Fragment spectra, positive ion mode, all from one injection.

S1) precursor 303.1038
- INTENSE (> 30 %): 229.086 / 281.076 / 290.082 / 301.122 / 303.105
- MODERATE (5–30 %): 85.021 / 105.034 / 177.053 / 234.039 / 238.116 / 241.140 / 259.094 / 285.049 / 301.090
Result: Tentative composition C11H20NaO8+. May be an in-source fragment. Some main peaks are unassigned, so the spectrum may be mixed. tR 44 s.

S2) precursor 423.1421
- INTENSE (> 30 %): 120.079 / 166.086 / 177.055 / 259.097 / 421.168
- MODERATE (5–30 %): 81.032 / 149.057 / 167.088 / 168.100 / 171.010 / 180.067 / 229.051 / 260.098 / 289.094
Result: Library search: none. No confident formula. Fragments with one fitting formula: 120.079 C8H10N+. Often a marker: 120.079 (phenylalanine immonium); isomers are possible. tR 45 s.

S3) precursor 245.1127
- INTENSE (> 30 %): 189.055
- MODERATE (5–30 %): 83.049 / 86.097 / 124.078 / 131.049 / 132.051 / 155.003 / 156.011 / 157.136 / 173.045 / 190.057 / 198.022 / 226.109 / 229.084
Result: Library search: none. No confident formula. tR 73 s.

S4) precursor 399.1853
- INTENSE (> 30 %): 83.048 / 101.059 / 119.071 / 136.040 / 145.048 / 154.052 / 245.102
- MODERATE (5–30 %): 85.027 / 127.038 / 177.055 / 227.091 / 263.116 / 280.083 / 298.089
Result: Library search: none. No confident formula. Fragments with one fitting formula: 119.071 C5H11O3+, 85.027 C4H5O2+. tR 74 s.

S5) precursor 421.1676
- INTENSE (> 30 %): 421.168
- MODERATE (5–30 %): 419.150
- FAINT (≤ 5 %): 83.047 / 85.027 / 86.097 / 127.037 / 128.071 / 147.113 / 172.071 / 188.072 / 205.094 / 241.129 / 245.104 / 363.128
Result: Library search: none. No confident formula. tR 74 s.

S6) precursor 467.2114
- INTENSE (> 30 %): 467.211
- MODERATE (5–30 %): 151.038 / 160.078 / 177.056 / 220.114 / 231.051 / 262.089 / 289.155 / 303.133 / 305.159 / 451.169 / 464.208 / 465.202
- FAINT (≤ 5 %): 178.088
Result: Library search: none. No confident formula. Mass differences fit C6H10O5 to 305.159. tR 87 s.

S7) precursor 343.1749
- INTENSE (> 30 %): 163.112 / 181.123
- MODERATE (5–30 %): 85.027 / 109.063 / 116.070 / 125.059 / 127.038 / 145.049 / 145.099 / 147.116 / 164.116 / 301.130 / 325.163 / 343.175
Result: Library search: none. No confident formula. Mass differences fit C6H10O5 to 181.123, C6H12O6 to 163.112. Fragments with one fitting formula: 147.116 C11H15+, 116.070 C5H10NO2+, 85.027 C4H5O2+. tR 102 s.

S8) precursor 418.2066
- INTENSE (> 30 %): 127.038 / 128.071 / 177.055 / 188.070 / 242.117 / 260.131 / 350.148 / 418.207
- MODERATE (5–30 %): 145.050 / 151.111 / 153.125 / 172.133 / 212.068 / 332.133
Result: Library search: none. No confident formula. Fragments with one fitting formula: 172.133 C9H18NO2+, 151.111 C10H15O+, 128.071 C6H10NO2+. tR 107 s.

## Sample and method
Sample origin: Citrus sinensis
Mass spectrometer: maXis 4G
Preparation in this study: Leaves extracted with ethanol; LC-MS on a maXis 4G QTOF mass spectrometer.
Run details: extract: ethanol; method: maXis 4G LC-MS; material: leaf
Study: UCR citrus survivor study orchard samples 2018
